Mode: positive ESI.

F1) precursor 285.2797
57.072 48
69.073 32
71.086 30
100.040 36
103.078 43
142.085 60
155.031 29
181.013 51
201.121 40
243.140 25
257.248 826 C16H33O2+
267.163 29
267.194 48
285.281 999 precursor
Call: Tentatively ethyl hexadecanoate, CCCCCCCCCCCCCCCC(=O)OCC or a related isomer (C18H36O2, [M+H]+). A better scan would help confirm this. Confidence 0.52. tR 309 s.
Chance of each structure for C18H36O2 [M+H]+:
- ethyl hexadecanoate, CCCCCCCCCCCCCCCC(=O)OCC, p=0.18
- stearic acid, CCCCCCCCCCCCCCCCCC(=O)O, p=0.12
- not listed, p=0.70

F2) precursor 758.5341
184.074 66 C5H15NO4P+
311.262 8
573.489 117 C37H65O4+
598.523 7
599.500 26 C39H67O4+
599.517 25 C36H72O4P+
617.521 115
698.521 35
698.560 14
699.474 15
700.489 30 C38H71NO8P+
700.526 8 C39H75NO7P+
740.514 25
758.537 999 precursor
Call: Best ion formula, uncertain: C41H77NO9P+. Confidence 0.58. tR 300 s.

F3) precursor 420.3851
71.087 82
127.149 69
149.023 309
150.026 141
159.117 62 C12H15+
275.165 48
276.173 48
293.179 59
294.181 74
325.042 79
367.334 372 C27H43+
385.345 999 C27H45O+
403.358 390 C27H47O2+
420.386 315 precursor
Call: C27H50NO2+; most likely C27H46O2 as [M+NH4]+. No structure assigned. Confidence 0.76. tR 270 s.
Chance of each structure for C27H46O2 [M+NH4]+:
- 5Alpha-Cholestan-3Beta-Ol-6-One, CC(C)CCCC(C)C1CCC2C3CC(=O)C4CC(O)CCC4(C)C3CCC12C, p=0.08
- 7alpha-hydroxy-5beta-cholestan-3-one, CC(C)CCCC(C)C1CCC2C3C(O)CC4CC(=O)CCC4(C)C3CCC12C, p=0.07
- 15-ketocholestane, CC(C)CCCC(C)C1CC(=O)C2C3CCC4CC(O)CCC4(C)C3CCC12C, p=0.07
- not listed, p=0.78

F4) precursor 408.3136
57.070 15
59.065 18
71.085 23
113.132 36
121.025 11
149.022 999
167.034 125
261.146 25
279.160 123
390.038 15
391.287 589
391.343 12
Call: C24H42NO4+; most likely C24H38O4 as [M+NH4]+. No structure assigned. tR 298 s.

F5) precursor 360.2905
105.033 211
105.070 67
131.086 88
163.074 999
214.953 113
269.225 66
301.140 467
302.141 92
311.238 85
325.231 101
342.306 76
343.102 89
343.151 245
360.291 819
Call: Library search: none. No formula scored well. Low-mass fragments fit 131.086 C10H11+, 105.070 C8H9+. tR 230 s.

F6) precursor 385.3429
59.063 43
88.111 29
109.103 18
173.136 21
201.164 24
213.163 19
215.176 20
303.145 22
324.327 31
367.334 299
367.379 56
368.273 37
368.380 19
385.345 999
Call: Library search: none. Ranked ion formulas (unconfirmed): C22H45N2O3+ 0.86. If right, neutral C22H44N2O3, [M+H]+. If C22H45N2O3+: assigned ions: 367.334 C22H43N2O2+, 324.327 C21H42NO+, 215.176 C11H23N2O2+, 201.164 C15H21+. tR 233 s.

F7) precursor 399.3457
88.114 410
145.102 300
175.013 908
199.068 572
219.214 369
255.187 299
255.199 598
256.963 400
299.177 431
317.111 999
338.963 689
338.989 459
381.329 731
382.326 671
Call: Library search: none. No formula scored well. Low-mass fragments fit 145.102 C11H13+. tR 273 s.

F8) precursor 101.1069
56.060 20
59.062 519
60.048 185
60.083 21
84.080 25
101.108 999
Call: C5H13N2+; most likely C5H12N2 as [M+H]+. No structure assigned. tR 203 s.

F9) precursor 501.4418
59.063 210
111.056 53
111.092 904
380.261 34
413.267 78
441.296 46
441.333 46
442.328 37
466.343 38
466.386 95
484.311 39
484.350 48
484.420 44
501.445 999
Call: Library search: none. Ranked ion formulas (unconfirmed): C32H57N2O2+ 0.15. Low-mass fragments fit 111.092 C6H11N2+, 111.056 C5H7N2O+. tR 241 s.

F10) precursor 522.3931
155.011 10 C3H8O5P+
184.070 7
350.381 227
368.387 127 C24H50NO+
448.353 38 C24H51NO4P+
504.378 108 C27H55NO5P+
504.452 7
520.725 5
522.391 999 precursor
Call: Composition C27H57NO6P+; not identified further. Class: Glycerophospholipids. Confidence 1.00. tR 283 s.

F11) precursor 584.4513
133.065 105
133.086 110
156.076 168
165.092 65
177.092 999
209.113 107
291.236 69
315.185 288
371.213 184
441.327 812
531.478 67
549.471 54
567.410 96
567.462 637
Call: Composition C33H62NO7+; not identified further. A better scan would help confirm this. tR 271 s.

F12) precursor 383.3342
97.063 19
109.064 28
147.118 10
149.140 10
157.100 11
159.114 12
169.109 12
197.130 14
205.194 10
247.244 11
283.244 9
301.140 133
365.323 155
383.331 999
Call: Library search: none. No formula scored well. Neutral losses: H2O to 365.323. Low-mass fragments fit 149.140 C5H17N4O+. tR 311 s.

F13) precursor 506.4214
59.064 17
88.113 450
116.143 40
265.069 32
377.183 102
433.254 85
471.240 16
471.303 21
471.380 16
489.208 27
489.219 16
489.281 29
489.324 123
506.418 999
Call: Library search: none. Ranked ion formulas (unconfirmed): C31H56NO4+ 0.10. Low-mass fragments fit 116.143 C7H18N+, 88.113 C5H14N+. tR 271 s.

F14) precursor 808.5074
184.072 61 C5H15NO4P+
309.243 999 C19H33O3+
385.275 997 C25H37O3+
619.464 25
619.515 31
649.526 21
667.515 35
748.441 31
749.514 29
755.459 22
755.473 23
773.476 229 C44H70O9P+
790.566 52
791.488 539 C44H72O10P+
Call: Best ion formula, uncertain: C44H75NO10P+. tR 262 s.

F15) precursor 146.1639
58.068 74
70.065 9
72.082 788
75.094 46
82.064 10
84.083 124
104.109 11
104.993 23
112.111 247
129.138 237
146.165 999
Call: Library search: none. No formula scored well. Neutral losses: NH3 to 129.138. Low-mass fragments fit 129.138 C7H17N2+. tR 267 s.

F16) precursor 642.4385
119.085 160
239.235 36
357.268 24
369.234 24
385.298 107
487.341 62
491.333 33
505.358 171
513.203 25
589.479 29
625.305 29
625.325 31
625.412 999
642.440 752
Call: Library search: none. No formula scored well. Neutral losses: NH3 to 625.412. Low-mass fragments fit 119.085 C9H11+. tR 278 s.

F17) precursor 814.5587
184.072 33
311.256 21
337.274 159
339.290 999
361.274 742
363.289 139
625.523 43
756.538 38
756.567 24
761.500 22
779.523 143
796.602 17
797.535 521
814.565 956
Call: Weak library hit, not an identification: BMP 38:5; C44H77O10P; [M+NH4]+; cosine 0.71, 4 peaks. No formula scored well. Neutral losses: NH3 to 797.535, H2O + NH3 to 779.523. tR 318 s.

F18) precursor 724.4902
146.982 29
540.474 88
541.478 718
664.467 135 C36H68NNaO6P+
665.474 999
Call: Best ion formula, uncertain: C38H72NNaO8P+. Confidence 0.69. tR 312 s.

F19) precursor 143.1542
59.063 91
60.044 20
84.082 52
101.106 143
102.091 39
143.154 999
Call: C8H19N2+; most likely C8H18N2 as [M+H]+. No structure assigned. tR 267 s.

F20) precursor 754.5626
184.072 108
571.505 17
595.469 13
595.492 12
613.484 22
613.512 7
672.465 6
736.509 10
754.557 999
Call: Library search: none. Ranked ion formulas (unconfirmed): C46H76NO7+ 0.36. tR 263 s.

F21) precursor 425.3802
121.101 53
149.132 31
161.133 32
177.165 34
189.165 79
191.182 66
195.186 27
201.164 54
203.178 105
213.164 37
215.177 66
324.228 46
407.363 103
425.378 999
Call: Best ion formula, uncertain: C30H49O+. tR 280 s.

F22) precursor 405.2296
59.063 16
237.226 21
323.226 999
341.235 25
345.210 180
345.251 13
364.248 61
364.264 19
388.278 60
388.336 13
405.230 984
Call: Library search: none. Ranked ion formulas (unconfirmed): C24H29N4O2+ 0.08. tR 197 s.

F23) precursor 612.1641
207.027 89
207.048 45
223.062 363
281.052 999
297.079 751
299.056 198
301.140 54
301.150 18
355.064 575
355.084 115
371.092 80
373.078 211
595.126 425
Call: Reads as siloxane background ion. Confidence 0.95. tR 316 s.

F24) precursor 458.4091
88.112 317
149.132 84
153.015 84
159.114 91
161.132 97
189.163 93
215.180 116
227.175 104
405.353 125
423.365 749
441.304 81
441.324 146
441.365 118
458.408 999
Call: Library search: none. No formula scored well. Low-mass fragments fit 161.132 C12H17+, 88.112 C5H14N+. tR 214 s.

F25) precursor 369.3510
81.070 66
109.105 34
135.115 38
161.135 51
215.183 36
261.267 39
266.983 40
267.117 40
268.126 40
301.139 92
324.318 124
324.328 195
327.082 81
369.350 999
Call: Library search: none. No formula scored well. Neutral losses: CH3NO to 324.328. Low-mass fragments fit 81.070 C6H9+. tR 185 s.

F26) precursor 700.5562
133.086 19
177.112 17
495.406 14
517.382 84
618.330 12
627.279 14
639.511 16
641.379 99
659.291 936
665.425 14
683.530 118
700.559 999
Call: Best ion formula, uncertain: C36H78NO11+. tR 195 s.

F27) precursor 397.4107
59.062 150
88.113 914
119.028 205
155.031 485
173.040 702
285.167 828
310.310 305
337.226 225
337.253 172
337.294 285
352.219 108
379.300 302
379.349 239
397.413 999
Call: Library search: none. No formula scored well. Low-mass fragments fit 88.113 C5H14N+. tR 231 s.

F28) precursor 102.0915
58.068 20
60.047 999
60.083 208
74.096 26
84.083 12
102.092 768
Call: Best ion formula, uncertain: C5H12NO+. tR 301 s.

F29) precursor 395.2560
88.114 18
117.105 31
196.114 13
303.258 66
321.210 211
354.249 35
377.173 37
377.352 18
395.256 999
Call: Composition C21H40KO4+; not identified further. This ion alone may not settle the call. tR 179 s.

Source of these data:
Organism: Homo sapiens
Sample: method: positive mode QTOF; medium: delipidated serum DMEM; treatment: BSA-oleic acid; dose: 200 uM; material: cells; time: 24 hours; genotype: empty vector; strain: HuH-7_Lok
Dataset: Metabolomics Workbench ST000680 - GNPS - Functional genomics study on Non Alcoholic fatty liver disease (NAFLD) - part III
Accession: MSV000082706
